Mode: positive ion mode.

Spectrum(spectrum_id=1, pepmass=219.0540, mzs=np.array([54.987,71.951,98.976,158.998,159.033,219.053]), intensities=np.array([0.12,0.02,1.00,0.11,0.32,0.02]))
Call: Reads as metal adduct ion. It comes off at 2.9 min.

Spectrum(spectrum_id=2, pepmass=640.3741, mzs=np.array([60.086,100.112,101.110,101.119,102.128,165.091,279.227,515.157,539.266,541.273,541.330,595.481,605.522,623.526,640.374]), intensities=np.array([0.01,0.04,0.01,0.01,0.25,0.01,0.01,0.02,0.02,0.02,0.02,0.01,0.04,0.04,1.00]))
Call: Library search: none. Formula: undetermined. Low-mass fragments fit 102.128 C6H16N+, 100.112 C6H14N+. It comes off at 2.9 min.

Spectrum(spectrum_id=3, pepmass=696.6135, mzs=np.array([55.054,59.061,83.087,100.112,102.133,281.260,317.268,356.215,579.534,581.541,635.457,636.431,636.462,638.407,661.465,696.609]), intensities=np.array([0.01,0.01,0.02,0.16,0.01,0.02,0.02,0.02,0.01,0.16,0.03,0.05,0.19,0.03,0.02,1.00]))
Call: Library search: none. Formula: undetermined. Low-mass fragments fit 100.112 C6H14N+, 83.087 C6H11+, 59.061 C2H7N2+, 55.054 C4H7+. It comes off at 2.9 min.

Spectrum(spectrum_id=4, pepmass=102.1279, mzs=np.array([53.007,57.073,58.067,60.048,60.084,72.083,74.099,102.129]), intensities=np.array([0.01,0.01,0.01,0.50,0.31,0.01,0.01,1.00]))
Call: Tentative composition C6H16N+. It comes off at 2.9 min.

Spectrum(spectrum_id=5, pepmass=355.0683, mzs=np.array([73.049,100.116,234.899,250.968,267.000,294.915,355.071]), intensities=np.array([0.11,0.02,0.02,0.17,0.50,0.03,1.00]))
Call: Reads as siloxane background ion. It comes off at 2.9 min.

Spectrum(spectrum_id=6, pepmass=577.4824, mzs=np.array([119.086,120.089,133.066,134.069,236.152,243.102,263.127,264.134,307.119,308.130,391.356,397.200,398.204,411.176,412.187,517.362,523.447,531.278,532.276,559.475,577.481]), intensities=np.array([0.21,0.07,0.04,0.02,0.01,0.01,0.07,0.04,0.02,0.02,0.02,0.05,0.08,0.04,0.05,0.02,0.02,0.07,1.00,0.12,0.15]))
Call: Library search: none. Formula: undetermined. Neutral losses: H2O to 559.475. Low-mass fragments fit 119.086 C9H11+. It comes off at 3.0 min.

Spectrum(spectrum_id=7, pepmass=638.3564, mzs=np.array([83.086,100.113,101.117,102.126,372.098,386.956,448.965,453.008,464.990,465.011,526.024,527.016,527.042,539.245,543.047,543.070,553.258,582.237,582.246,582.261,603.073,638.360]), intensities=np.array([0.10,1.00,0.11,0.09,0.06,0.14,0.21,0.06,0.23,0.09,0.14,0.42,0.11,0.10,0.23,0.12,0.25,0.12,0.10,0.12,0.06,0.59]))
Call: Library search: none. Formula: undetermined. Low-mass fragments fit 100.113 C6H14N+, 83.086 C6H11+. It comes off at 3.0 min.

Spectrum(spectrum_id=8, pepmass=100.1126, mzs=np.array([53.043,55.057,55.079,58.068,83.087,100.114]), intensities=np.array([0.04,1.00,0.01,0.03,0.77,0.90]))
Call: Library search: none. Formula: undetermined. Neutral losses: NH3 to 83.087. Low-mass fragments fit 83.087 C6H11+. It comes off at 3.0 min.

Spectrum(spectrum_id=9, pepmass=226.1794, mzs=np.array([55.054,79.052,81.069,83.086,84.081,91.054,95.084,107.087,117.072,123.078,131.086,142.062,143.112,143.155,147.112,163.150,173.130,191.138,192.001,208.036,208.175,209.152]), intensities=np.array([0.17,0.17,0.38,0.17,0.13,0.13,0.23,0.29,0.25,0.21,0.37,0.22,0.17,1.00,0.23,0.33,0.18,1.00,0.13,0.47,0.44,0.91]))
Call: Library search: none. Formula: undetermined. Low-mass fragments fit 84.081 C5H10N+, 83.086 C6H11+, 81.069 C6H9+, 55.054 C4H7+. It comes off at 3.0 min.

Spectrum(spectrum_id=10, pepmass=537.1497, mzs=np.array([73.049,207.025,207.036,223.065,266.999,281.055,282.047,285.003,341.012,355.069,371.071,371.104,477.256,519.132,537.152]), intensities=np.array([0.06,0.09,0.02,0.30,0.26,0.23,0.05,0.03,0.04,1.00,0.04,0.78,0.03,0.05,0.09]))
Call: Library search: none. Tentative formulas, best first: C23H31NaO11P+, score 0.14. It comes off at 3.0 min.

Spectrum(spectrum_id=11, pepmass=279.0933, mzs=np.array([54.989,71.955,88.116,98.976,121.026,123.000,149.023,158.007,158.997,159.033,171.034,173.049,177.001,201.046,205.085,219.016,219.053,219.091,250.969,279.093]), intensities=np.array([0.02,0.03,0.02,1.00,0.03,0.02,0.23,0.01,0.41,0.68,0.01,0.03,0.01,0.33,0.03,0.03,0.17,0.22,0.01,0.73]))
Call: Reads as metal adduct ion. It comes off at 3.0 min.

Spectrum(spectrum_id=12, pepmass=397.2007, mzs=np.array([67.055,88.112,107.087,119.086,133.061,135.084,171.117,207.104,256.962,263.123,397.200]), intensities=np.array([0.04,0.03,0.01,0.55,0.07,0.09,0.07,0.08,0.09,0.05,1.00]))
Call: The ion is C24H29O5+. This scan alone may not settle the call. It comes off at 3.0 min.

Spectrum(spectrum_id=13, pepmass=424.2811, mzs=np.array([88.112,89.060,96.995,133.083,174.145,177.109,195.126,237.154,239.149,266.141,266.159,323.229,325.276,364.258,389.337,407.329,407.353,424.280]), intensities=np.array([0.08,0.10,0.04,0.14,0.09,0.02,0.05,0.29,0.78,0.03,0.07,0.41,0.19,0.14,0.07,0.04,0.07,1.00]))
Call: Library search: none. Formula: undetermined. Low-mass fragments fit 89.060 C4H9O2+, 88.112 C5H14N+. It comes off at 3.0 min.

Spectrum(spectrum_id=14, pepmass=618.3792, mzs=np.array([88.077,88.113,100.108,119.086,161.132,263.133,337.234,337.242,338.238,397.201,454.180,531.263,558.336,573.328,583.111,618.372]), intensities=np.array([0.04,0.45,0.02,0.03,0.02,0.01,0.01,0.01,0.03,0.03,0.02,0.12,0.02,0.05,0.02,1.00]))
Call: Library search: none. Formula: undetermined. Low-mass fragments fit 119.086 C9H11+, 88.113 C5H14N+, 88.077 C4H10NO+. It comes off at 3.1 min.

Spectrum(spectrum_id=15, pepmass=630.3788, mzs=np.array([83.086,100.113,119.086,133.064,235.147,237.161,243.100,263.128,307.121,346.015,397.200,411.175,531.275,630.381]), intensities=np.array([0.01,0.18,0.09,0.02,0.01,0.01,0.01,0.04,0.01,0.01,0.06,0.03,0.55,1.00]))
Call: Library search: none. Formula: undetermined. Low-mass fragments fit 119.086 C9H11+, 100.113 C6H14N+. It comes off at 3.1 min.

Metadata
Organism: Rattus norvegicus
Method: RP LC-QTOF
Material: plasma
Data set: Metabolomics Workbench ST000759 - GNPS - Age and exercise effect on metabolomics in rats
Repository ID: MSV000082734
